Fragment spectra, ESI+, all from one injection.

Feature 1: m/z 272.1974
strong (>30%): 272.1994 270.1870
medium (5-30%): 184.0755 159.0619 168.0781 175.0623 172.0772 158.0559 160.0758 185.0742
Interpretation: Reads as magnesium adduct ion (MgC13H27N3Na+). A better scan would help confirm this. It comes off at 8.3 min.

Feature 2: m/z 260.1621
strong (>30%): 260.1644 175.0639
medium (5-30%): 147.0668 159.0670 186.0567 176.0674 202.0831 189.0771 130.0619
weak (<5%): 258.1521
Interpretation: Ion C16H22NO2+, likely [M+H]+ of C16H21NO2; structure open. It comes off at 8.3 min.
Structure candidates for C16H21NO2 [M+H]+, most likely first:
2-heptyl-3-hydroxy-4(1H)-Quinolone, CCCCCCCc1nc2ccccc2c(O)c1O 17%
none of these 83%

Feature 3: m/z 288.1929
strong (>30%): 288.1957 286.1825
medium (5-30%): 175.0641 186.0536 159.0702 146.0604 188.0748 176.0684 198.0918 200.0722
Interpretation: Ion formula C18H26NO2+; adduct and structure open. It comes off at 8.4 min.

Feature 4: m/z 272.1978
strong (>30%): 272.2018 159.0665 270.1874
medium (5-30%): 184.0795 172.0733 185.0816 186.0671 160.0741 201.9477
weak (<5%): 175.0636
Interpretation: Reads as magnesium adduct ion (MgC13H27N3Na+). A better scan would help confirm this. It comes off at 8.4 min.

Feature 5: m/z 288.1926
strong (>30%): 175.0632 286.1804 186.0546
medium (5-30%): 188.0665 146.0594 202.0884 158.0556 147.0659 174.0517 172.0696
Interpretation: Ion formula C18H26NO2+; adduct and structure open. It comes off at 8.3 min.

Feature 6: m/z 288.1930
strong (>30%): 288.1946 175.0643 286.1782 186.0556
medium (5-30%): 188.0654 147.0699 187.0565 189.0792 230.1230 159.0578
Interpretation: Ion formula C18H26NO2+; adduct and structure open. It comes off at 8.6 min.

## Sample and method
Sample origin: Pseudomonas aeruginosa
Instrument: microTOF LC
Study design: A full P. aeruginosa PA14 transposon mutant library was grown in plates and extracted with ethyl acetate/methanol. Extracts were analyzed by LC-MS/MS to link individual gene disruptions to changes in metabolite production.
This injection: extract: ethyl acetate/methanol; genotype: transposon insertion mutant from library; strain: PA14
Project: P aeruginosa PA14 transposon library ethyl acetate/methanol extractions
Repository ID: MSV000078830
